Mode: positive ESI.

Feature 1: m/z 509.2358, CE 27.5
m=67.055 i=2 "C5H7+"; m=79.055 i=1 "C6H7+"; m=81.071 i=2 "C6H9+"; m=91.055 i=1 "C7H7+"; m=93.070 i=2 "C7H9+"; m=95.086 i=2 "C7H11+"; m=105.070 i=4 "C8H9+"; m=107.086 i=1 "C8H11+"; m=119.086 i=1 "C9H11+"; m=133.101 i=2 "C10H13+"; m=147.117 i=2 "C11H15+"; m=203.179 i=3 "C15H23+"; m=245.063 i=5 "C8H14NaO7+"; m=289.053 i=17 "C9H14NaO9+"; m=423.236 i=7 "C21H36NaO7+ (C3H2O3 lost)"; m=465.246 i=15 "C23H38NaO8+ (CO2 lost)"; m=491.222 i=3; m=509.235 i=100 "precursor"
Identity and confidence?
Tentative composition C24H38NaO10+.

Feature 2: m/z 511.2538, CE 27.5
m=55.055 i=6 "C4H7+"; m=79.055 i=7 "C6H7+"; m=81.034 i=11 "C5H5O+"; m=81.071 i=8 "C6H9+"; m=95.086 i=8 "C7H11+"; m=97.029 i=16 "C5H5O2+"; m=105.070 i=6 "C8H9+"; m=109.029 i=15 "C6H5O2+"; m=119.086 i=8 "C9H11+"; m=127.039 i=100 "C6H7O3+"; m=131.049 i=18 "C9H7O+"; m=133.101 i=8 "C10H13+"; m=139.039 i=9 "C7H7O3+"; m=285.184 i=6; m=331.190 i=8 "C20H27O4+ (C6H12O6 lost)"; m=391.213 i=19 "C22H31O6+ (C4H8O4 lost)"; m=457.222 i=15 "C26H33O7+ (3 H2O lost)"; m=475.229 i=9
What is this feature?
Likely formula C26H38O10 ([M+H]+, ion C26H39O10+).

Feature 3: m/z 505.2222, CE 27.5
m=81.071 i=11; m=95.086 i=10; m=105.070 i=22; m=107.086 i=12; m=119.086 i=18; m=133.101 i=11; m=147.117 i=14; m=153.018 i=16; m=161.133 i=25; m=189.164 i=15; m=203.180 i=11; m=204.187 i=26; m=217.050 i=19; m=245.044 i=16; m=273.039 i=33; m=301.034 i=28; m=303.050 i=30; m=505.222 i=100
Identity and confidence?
Formula candidates: C30H33O7+ 0.86. If C30H33O7+: main product ions: 303.050 C15H11O7+, 301.034 C15H9O7+, 273.039 C14H9O6+, 245.044 C13H9O5+, 217.050 C12H9O4+, 203.180 C15H23+, 189.164 C14H21+, 161.133 C12H17+, 153.018 C7H5O4+, 147.117 C11H15+, 133.101 C10H13+, 119.086 C9H11+, 107.086 C8H11+, 105.070 C8H9+, 95.086 C7H11+, 81.071 C6H9+. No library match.

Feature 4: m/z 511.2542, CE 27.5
m=81.034 i=21 "C5H5O+"; m=93.070 i=15 "C7H9+"; m=95.086 i=17 "C7H11+"; m=97.029 i=15 "C5H5O2+"; m=105.070 i=24 "C8H9+"; m=107.086 i=23 "C8H11+"; m=109.029 i=100 "C6H5O2+"; m=119.086 i=40 "C9H11+"; m=121.102 i=15 "C9H13+"; m=125.097 i=64 "C8H13O+"; m=127.039 i=89 "C6H7O3+"; m=133.101 i=32 "C10H13+"; m=147.081 i=22 "C10H11O+"; m=161.096 i=20 "C11H13O+"; m=165.091 i=21 "C10H13O2+"; m=189.091 i=16 "C12H13O2+"; m=207.101 i=21 "C12H15O3+"; m=225.113 i=41 "C12H17O4+"
Which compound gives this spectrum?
Tentative composition C26H39O10+.

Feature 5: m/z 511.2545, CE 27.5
m=67.055 i=39 "C5H7+"; m=79.055 i=38 "C6H7+"; m=81.034 i=56 "C5H5O+"; m=81.071 i=43 "C6H9+"; m=91.055 i=43 "C7H7+"; m=93.070 i=41 "C7H9+"; m=95.086 i=34 "C7H11+"; m=97.029 i=29 "C5H5O2+"; m=105.070 i=39 "C8H9+"; m=107.086 i=30 "C8H11+"; m=109.029 i=100 "C6H5O2+"; m=119.086 i=53 "C9H11+"; m=121.101 i=30 "C9H13+"; m=125.096 i=78 "C8H13O+"; m=127.039 i=88 "C6H7O3+"; m=133.101 i=42 "C10H13+"; m=207.101 i=26 "C12H15O3+"; m=225.112 i=28 "C12H17O4+"
What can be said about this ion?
Tentative composition C26H39O10+.

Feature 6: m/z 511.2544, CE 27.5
m=67.055 i=35 "C5H7+"; m=79.055 i=34 "C6H7+"; m=81.034 i=46 "C5H5O+"; m=81.070 i=51 "C6H9+"; m=91.055 i=38 "C7H7+"; m=93.070 i=40 "C7H9+"; m=95.086 i=43 "C7H11+"; m=97.029 i=30 "C5H5O2+"; m=105.070 i=43 "C8H9+"; m=107.086 i=33 "C8H11+"; m=109.029 i=100 "C6H5O2+"; m=119.086 i=51 "C9H11+"; m=121.101 i=40 "C9H13+"; m=125.096 i=63 "C8H13O+"; m=127.039 i=85 "C6H7O3+"; m=133.101 i=42 "C10H13+"; m=207.102 i=26 "C12H15O3+"; m=225.112 i=50 "C12H17O4+"
What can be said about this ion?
Tentative composition C26H39O10+.

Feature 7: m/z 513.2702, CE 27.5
m=69.034 i=43 "C4H5O+"; m=83.050 i=19 "C5H7O+"; m=85.029 i=18 "C4H5O2+"; m=105.070 i=23 "C8H9+"; m=111.044 i=37 "C6H7O2+"; m=119.086 i=44 "C9H11+"; m=125.096 i=65 "C8H13O+"; m=129.055 i=24 "C6H9O3+"; m=133.101 i=34 "C10H13+"; m=147.080 i=20 "C10H11O+"; m=161.096 i=22 "C11H13O+"; m=165.091 i=28 "C10H13O2+"; m=179.107 i=20 "C11H15O2+"; m=189.091 i=21 "C12H13O2+"; m=207.102 i=34 "C12H15O3+"; m=225.112 i=100 "C12H17O4+"; m=477.249 i=21 "C26H37O8+ (2 H2O lost)"; m=495.259 i=22 "C26H39O9+ (H2O lost)"
Identity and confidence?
Tentative composition C26H41O10+.

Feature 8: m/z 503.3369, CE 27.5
m=81.071 i=19 "C6H9+"; m=95.086 i=32 "C7H11+"; m=105.070 i=22 "C8H9+"; m=107.086 i=21 "C8H11+"; m=109.102 i=17 "C8H13+"; m=119.086 i=25 "C9H11+"; m=121.101 i=16 "C9H13+"; m=133.101 i=20 "C10H13+"; m=145.101 i=18 "C11H13+"; m=147.117 i=20 "C11H15+"; m=161.132 i=17 "C12H17+"; m=163.148 i=18 "C12H19+"; m=173.133 i=20 "C13H17+"; m=189.164 i=20 "C14H21+"; m=203.180 i=100 "C15H23+"; m=411.326 i=19 "C28H43O2+ (C2H4O4 lost)"; m=439.321 i=36 "C29H43O3+ (CH2O2 + H2O lost)"; m=457.331 i=53 "C29H45O4+ (CH2O2 lost)"
Best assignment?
[M+H]+ of C30H46O6, probably Medicagenic acid, CC1(C)CCC2(C(=O)O)CCC3(C)C(=CCC4C5(C)CC(O)C(O)C(C)(C(=O)O)C5CCC43C)C2C1. Likely class: Prenol lipids.
Structure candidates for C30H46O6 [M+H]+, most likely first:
Medicagenic acid, CC1(C)CCC2(C(=O)O)CCC3(C)C(=CCC4C5(C)CC(O)C(O)C(C)(C(=O)O)C5CCC43C)C2C1 (0.70)
other (0.30)

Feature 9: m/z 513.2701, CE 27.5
m=67.055 i=5 "C5H7+"; m=81.071 i=7 "C6H9+"; m=85.029 i=5 "C4H5O2+"; m=91.055 i=6 "C7H7+"; m=93.071 i=8 "C7H9+"; m=95.086 i=21 "C7H11+"; m=99.081 i=49 "C6H11O+"; m=105.070 i=11 "C8H9+"; m=107.086 i=11 "C8H11+"; m=119.086 i=8 "C9H11+"; m=121.102 i=8 "C9H13+"; m=123.081 i=100 "C8H11O+"; m=133.101 i=6 "C10H13+"; m=141.091 i=7 "C8H13O2+"; m=147.117 i=9 "C11H15+"; m=193.123 i=12 "C12H17O2+"; m=211.133 i=13 "C12H19O3+"; m=351.217 i=7 "C20H31O5+ (C6H10O5 lost)"
Annotation?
Likely formula C26H40O10 ([M+H]+, ion C26H41O10+).

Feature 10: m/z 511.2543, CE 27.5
m=70.034 i=25; m=81.034 i=25 "C5H5O+"; m=81.071 i=19 "C6H9+"; m=93.070 i=18 "C7H9+"; m=97.029 i=25 "C5H5O2+"; m=105.070 i=26 "C8H9+"; m=107.086 i=23 "C8H11+"; m=109.029 i=100 "C6H5O2+"; m=111.081 i=16 "C7H11O+"; m=119.086 i=37 "C9H11+"; m=125.096 i=72 "C8H13O+"; m=127.039 i=86 "C6H7O3+"; m=133.101 i=31 "C10H13+"; m=161.096 i=20 "C11H13O+"; m=165.091 i=24 "C10H13O2+"; m=179.106 i=22 "C11H15O2+"; m=207.102 i=22 "C12H15O3+"; m=225.112 i=45 "C12H17O4+"
What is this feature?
Tentative composition C26H39O10+.

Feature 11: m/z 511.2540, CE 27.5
m=67.055 i=20 "C5H7+"; m=79.055 i=21 "C6H7+"; m=81.071 i=25 "C6H9+"; m=85.029 i=18 "C4H5O2+"; m=91.055 i=25 "C7H7+"; m=93.071 i=23 "C7H9+"; m=97.029 i=27 "C5H5O2+"; m=105.070 i=27 "C8H9+"; m=107.086 i=19 "C8H11+"; m=109.029 i=37 "C6H5O2+"; m=119.086 i=30 "C9H11+"; m=125.096 i=30 "C8H13O+"; m=127.039 i=36 "C6H7O3+"; m=133.101 i=27 "C10H13+"; m=219.175 i=100 "C15H23O+"; m=225.112 i=21 "C12H17O4+"; m=275.201 i=18 "C18H27O2+"; m=490.214 i=19
Best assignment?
Tentative composition C26H39O10+.

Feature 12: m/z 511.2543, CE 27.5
m=69.034 i=22 "C4H5O+"; m=81.034 i=24 "C5H5O+"; m=81.071 i=34 "C6H9+"; m=85.029 i=74 "C4H5O2+"; m=95.013 i=22 "C5H3O2+"; m=97.029 i=45 "C5H5O2+"; m=105.070 i=21 "C8H9+"; m=107.086 i=23 "C8H11+"; m=109.029 i=100 "C6H5O2+"; m=119.086 i=41 "C9H11+"; m=125.096 i=68 "C8H13O+"; m=127.039 i=96 "C6H7O3+"; m=133.101 i=32 "C10H13+"; m=141.018 i=41 "C6H5O4+"; m=145.049 i=39 "C6H9O4+"; m=165.092 i=21 "C10H13O2+"; m=207.102 i=20 "C12H15O3+"; m=225.112 i=45 "C12H17O4+"
Which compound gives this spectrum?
Tentative composition C26H39O10+.

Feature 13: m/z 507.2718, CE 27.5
m=55.055 i=8 "C4H7+"; m=57.034 i=7 "C3H5O+"; m=67.055 i=31 "C5H7+"; m=69.071 i=9 "C5H9+"; m=72.082 i=8; m=79.055 i=17 "C6H7+"; m=81.071 i=29 "C6H9+"; m=91.055 i=9 "C7H7+"; m=93.070 i=17 "C7H9+"; m=95.086 i=23 "C7H11+"; m=98.985 i=25 "H4O4P+"; m=105.070 i=6 "C8H9+"; m=107.086 i=11 "C8H11+"; m=109.102 i=10 "C8H13+"; m=121.101 i=9 "C9H13+"; m=135.117 i=5 "C10H15+"; m=173.021 i=5 "C3H10O6P+"; m=335.258 i=100 "C21H35O3+ (C3H9O6P lost)"
Annotation?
Probably LPG 18:3, C24H43O9P, as [M+H]+.

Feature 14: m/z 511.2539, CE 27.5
m=81.070 i=7 "C6H9+"; m=97.029 i=7 "C5H5O2+"; m=105.070 i=8 "C8H9+"; m=107.086 i=11 "C8H11+"; m=119.086 i=21 "C9H11+"; m=121.101 i=6 "C9H13+"; m=123.081 i=6 "C8H11O+"; m=125.096 i=100 "C8H13O+"; m=133.101 i=16 "C10H13+"; m=147.080 i=11 "C10H11O+"; m=161.096 i=9 "C11H13O+"; m=165.091 i=13 "C10H13O2+"; m=179.107 i=9 "C11H15O2+"; m=189.091 i=8 "C12H13O2+"; m=207.102 i=14 "C12H15O3+"; m=225.112 i=34 "C12H17O4+"; m=331.191 i=12 "C20H27O4+ (C6H12O6 lost)"; m=349.201 i=29 "C20H29O5+ (C6H10O5 lost)"
Annotation?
Tentative composition C26H39O10+.

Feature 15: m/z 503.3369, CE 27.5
m=81.071 i=20 "C6H9+"; m=93.070 i=17 "C7H9+"; m=95.086 i=30 "C7H11+"; m=105.070 i=26 "C8H9+"; m=107.086 i=24 "C8H11+"; m=109.102 i=21 "C8H13+"; m=119.086 i=23 "C9H11+"; m=133.101 i=25 "C10H13+"; m=145.101 i=17 "C11H13+"; m=163.148 i=18 "C12H19+"; m=173.133 i=20 "C13H17+"; m=175.148 i=18 "C13H19+"; m=189.164 i=17 "C14H21+"; m=203.180 i=100 "C15H23+"; m=391.246 i=19; m=411.326 i=20 "C28H43O2+ (C2H4O4 lost)"; m=439.321 i=27 "C29H43O3+ (CH2O2 + H2O lost)"; m=457.331 i=51 "C29H45O4+ (CH2O2 lost)"
Which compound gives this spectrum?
Tentatively Medicagenic acid, CC1(C)CCC2(C(=O)O)CCC3(C)C(=CCC4C5(C)CC(O)C(O)C(C)(C(=O)O)C5CCC43C)C2C1 (C30H46O6, [M+H]+).
Structure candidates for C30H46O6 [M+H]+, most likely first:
Medicagenic acid, CC1(C)CCC2(C(=O)O)CCC3(C)C(=CCC4C5(C)CC(O)C(O)C(C)(C(=O)O)C5CCC43C)C2C1 (0.70)
other (0.30)

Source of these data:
Species named by the depositors: Solidago canadensis
Mass spectrometer: Q Exactive
Title: Reference metabolome of Solidago canadensis, several tissues, redundant spectra removed
